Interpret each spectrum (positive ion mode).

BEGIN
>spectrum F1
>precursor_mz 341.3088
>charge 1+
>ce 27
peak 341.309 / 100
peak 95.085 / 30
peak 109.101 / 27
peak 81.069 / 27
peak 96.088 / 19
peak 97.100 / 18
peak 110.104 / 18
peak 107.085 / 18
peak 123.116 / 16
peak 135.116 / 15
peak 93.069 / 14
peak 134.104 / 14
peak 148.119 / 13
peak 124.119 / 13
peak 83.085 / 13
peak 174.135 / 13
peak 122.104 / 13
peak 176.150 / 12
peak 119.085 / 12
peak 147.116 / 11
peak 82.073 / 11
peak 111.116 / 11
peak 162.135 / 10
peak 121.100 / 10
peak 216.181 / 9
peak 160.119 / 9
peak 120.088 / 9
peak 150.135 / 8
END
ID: Low-mass fragments fit 111.116 C8H15+, 97.100 C7H13+, 83.085 C6H11+. No formula scored well. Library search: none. Elutes at 433 s.

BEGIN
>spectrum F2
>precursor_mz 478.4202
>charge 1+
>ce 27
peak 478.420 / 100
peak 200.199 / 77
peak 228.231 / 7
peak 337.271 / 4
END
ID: Best ion formula, uncertain: C28H57NNaO3+. Another ion of the same compound would help confirm this. Elutes at 434 s.
Assigned peaks: m/z 478.420 precursor; m/z 337.271 C19H38NaO3+; m/z 228.231 C14H30NO+; m/z 200.199 C12H26NO+

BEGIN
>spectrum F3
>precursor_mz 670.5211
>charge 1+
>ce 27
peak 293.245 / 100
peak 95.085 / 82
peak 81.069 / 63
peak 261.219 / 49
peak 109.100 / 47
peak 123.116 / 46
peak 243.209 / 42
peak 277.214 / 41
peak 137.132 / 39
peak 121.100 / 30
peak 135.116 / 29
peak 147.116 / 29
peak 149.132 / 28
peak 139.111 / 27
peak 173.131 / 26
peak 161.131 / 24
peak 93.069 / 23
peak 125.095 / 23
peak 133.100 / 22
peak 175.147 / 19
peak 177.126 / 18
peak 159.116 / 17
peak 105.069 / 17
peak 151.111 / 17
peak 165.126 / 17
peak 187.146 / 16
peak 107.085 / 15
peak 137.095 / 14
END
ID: Ion C38H72NO8+, likely [M+NH4]+ of C38H68O8; structure open. Elutes at 449 s.
Assigned peaks: m/z 293.245 C19H33O2+; m/z 277.214 C18H29O2+; m/z 261.219 C18H29O+; m/z 243.209 C18H27+; m/z 187.146 C14H19+; m/z 177.126 C12H17O+; m/z 175.147 C13H19+; m/z 173.131 C13H17+; m/z 165.126 C11H17O+; m/z 161.131 C12H17+; m/z 159.116 C12H15+; m/z 151.111 C10H15O+; m/z 149.132 C11H17+; m/z 147.116 C11H15+; m/z 139.111 C9H15O+; m/z 137.132 C10H17+; m/z 137.095 C9H13O+; m/z 135.116 C10H15+; m/z 133.100 C10H13+; m/z 125.095 C8H13O+; m/z 123.116 C9H15+; m/z 121.100 C9H13+; m/z 109.100 C8H13+; m/z 107.085 C8H11+; m/z 105.069 C8H9+; m/z 95.085 C7H11+; m/z 93.069 C7H9+; m/z 81.069 C6H9+

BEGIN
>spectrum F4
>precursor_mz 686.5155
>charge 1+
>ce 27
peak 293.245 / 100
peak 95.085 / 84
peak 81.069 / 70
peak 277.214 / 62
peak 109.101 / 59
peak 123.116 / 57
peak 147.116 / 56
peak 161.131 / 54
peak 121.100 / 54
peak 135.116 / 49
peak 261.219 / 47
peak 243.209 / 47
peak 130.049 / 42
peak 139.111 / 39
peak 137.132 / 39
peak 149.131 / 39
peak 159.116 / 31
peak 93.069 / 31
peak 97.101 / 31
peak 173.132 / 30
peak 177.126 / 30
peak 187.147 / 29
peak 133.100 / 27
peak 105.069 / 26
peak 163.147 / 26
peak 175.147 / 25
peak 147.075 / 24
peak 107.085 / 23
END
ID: Low-mass fragments fit 107.085 C8H11+, 97.101 C7H13+. Ranked ion formulas (unconfirmed): C38H73NO7P+, score 0.18. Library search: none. Elutes at 451 s.

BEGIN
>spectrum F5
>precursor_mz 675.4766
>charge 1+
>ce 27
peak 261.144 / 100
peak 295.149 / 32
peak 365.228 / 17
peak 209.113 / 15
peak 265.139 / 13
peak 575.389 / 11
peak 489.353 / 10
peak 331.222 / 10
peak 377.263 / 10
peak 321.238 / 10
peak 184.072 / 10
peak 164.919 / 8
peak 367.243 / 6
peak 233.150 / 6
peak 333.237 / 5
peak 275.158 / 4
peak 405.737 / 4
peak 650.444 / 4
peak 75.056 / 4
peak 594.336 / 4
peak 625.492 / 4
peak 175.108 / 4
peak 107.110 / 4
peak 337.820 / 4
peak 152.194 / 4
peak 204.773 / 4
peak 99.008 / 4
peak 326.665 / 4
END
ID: Ion C38H68NaO8+, likely [M+Na]+ of C38H68O8; structure open. Another ion of the same compound would help confirm this. Elutes at 457 s.
Assigned peaks: m/z 575.389 C32H56NaO7+; m/z 333.237 C19H34NaO3+; m/z 275.158 C15H24NaO3+; m/z 265.139 C13H22NaO4+; m/z 261.144 C14H22NaO3+; m/z 233.150 C13H22NaO2+; m/z 209.113 C10H18NaO3+

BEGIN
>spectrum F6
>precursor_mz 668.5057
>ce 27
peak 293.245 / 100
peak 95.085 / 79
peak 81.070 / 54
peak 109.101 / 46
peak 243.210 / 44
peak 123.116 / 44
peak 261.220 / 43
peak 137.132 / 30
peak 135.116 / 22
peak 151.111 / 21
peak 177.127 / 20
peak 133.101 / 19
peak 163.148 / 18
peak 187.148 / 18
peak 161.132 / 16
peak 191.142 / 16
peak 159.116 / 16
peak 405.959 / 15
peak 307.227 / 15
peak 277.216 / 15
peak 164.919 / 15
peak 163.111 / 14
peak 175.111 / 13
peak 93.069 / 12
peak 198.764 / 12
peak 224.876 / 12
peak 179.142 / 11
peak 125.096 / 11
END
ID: Low-mass fragments fit 163.148 C12H19+, 161.132 C12H17+, 159.116 C12H15+, 137.132 C10H17+, 135.116 C10H15+, 133.101 C10H13+, 123.116 C9H15+, 109.101 C8H13+, 95.085 C7H11+, 93.069 C7H9+, 81.070 C6H9+. Ranked ion formulas (unconfirmed): C38H70NO8+, score 0.25; C45H66NO3+, score 0.11. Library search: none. Elutes at 460 s.

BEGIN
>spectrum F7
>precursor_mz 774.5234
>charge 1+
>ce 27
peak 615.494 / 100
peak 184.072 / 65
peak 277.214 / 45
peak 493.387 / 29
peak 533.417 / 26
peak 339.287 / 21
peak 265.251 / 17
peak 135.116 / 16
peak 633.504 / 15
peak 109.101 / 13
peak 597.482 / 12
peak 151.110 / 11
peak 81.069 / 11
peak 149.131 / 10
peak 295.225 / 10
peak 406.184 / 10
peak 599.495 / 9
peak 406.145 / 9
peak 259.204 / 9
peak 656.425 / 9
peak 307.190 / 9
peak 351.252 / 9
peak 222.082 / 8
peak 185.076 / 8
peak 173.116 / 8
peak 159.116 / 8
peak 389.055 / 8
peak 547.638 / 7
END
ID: Best ion formula, uncertain: C41H77NO10P+. Elutes at 462 s.
Assigned peaks: m/z 656.425 C35H63NO8P+; m/z 633.504 C39H69O6+; m/z 615.494 C39H67O5+; m/z 533.417 C33H57O5+; m/z 493.387 C30H53O5+; m/z 351.252 C21H35O4+; m/z 339.287 C21H39O3+; m/z 307.190 C18H27O4+; m/z 295.225 C18H31O3+; m/z 277.214 C18H29O2+; m/z 265.251 C18H33O+; m/z 259.204 C18H27O+; m/z 184.072 C5H15NO4P+; m/z 173.116 C9H17O3+; m/z 159.116 C12H15+; m/z 151.110 C10H15O+; m/z 149.131 C11H17+; m/z 135.116 C10H15+; m/z 109.101 C8H13+; m/z 81.069 C6H9+

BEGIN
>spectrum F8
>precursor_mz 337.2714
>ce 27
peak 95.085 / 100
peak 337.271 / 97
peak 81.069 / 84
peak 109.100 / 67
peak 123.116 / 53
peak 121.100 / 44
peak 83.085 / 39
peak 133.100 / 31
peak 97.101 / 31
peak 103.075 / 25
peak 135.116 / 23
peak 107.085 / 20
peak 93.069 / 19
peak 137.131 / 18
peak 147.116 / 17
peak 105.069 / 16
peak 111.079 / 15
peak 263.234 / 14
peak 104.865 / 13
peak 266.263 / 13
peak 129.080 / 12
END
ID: Ion C21H37O3+, likely [M+H-H2O]+ of C21H38O4; structure open. Elutes at 466 s.
Assigned peaks: m/z 337.271 precursor; m/z 263.234 C18H31O+ (C3H6O2 lost); m/z 147.116 C11H15+; m/z 137.131 C10H17+; m/z 135.116 C10H15+; m/z 133.100 C10H13+; m/z 123.116 C9H15+; m/z 121.100 C9H13+; m/z 111.079 C7H11O+; m/z 109.100 C8H13+; m/z 107.085 C8H11+; m/z 105.069 C8H9+; m/z 103.075 C5H11O2+; m/z 97.101 C7H13+; m/z 95.085 C7H11+; m/z 93.069 C7H9+; m/z 83.085 C6H11+; m/z 81.069 C6H9+

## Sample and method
Source: Helicoverpa armigera
Acquired on: Thermo Fusion Tribrid Orbitrap
Study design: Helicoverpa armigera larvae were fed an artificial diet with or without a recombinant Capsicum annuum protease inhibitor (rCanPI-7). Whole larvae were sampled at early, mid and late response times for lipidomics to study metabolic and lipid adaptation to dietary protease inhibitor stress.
Sample metadata: time: late response (48 h); treatment: artificial diet with rCanPI-7 protease inhibitor; material: whole larvae; method: positive mode; medium: artificial diet
Title: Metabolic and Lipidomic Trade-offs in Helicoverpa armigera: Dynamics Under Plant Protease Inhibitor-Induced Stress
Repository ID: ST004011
